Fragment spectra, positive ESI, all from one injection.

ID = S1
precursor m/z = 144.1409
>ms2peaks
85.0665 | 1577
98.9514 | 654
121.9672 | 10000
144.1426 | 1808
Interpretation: Reads as inorganic or metal-containing ion. This scan alone may not settle the call. Elutes at 3.4 min.

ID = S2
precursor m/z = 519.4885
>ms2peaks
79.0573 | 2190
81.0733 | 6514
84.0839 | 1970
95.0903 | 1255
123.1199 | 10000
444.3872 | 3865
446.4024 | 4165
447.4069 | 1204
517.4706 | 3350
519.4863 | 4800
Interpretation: Tentative composition C33H63N2O2+. Much of the strong signal is not assigned to this ion. Elutes at 3.6 min.

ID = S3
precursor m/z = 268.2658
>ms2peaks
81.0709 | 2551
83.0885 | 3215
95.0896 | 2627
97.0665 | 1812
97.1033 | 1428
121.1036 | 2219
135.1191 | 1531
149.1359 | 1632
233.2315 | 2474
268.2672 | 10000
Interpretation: Low-mass fragments fit 97.0665 C6H9O+, 81.0709 C6H9+. Elutes at 3.3 min.

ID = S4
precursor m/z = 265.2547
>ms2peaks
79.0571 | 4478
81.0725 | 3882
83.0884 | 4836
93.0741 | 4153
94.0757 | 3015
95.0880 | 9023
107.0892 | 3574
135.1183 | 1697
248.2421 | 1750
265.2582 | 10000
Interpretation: Low-mass fragments fit 135.1183 C10H15+. Elutes at 3.5 min.

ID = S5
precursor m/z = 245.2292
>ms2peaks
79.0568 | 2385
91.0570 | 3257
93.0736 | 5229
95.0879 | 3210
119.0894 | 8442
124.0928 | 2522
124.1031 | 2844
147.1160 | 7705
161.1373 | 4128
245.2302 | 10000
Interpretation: Not annotated. Elutes at 3.3 min.

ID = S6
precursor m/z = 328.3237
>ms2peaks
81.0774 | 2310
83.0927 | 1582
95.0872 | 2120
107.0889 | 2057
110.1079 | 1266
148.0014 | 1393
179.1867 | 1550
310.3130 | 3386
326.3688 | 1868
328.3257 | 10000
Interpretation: Neutral losses: H2O to 310.3130. Low-mass fragments fit 95.0872 C7H11+. Elutes at 3.5 min.

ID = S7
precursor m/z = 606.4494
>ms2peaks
86.0993 | 4080
87.1022 | 301
98.9872 | 375
104.1104 | 3149
125.0034 | 5708
155.0075 | 211
184.0761 | 10000 [C12H10NO+]
185.0807 | 540
588.4318 | 262
606.4510 | 1313 [precursor]
Interpretation: Probably LPC 24:1, C32H64NO7P, as [M+H]+. Elutes at 3.6 min.

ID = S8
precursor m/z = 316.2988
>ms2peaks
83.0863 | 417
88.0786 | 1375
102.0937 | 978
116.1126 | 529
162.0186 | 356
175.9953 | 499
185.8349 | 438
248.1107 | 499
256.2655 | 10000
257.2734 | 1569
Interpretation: Ranked ion formulas (unconfirmed): C17H38N3O2+ (score 0.13, explains 46%). Elutes at 3.3 min.

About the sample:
Species: Mus musculus
Instrument: maXis
Preparation in this study: Tissue homogenized with a bead in 50% methanol (aqueous), then 3:1 dichloromethane:methanol (organic). Kinetex C8 column, water/acetonitrile with 0.1% formic acid, maXis Impact HD QTOF, positive mode, data-dependent MS/MS.
Material: ear tissue
Title: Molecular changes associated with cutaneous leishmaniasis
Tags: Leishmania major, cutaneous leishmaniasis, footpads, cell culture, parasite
